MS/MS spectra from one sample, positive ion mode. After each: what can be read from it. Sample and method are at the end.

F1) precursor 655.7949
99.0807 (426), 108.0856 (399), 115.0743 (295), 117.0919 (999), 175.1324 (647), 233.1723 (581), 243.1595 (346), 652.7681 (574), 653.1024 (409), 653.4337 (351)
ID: Low-mass fragments fit 99.0807 C6H11O+. tR 9.2 min.

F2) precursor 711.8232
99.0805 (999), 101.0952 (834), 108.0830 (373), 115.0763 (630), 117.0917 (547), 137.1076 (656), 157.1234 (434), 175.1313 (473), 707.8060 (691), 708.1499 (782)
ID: Low-mass fragments fit 137.1076 C8H13N2+, 99.0805 C6H11O+. tR 9.2 min.

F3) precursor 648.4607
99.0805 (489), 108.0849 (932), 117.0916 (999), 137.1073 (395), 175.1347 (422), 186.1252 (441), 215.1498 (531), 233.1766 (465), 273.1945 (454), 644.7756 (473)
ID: Low-mass fragments fit 137.1073 C8H13N2+, 117.0916 C6H13O2+, 99.0805 C6H11O+. tR 9.2 min.
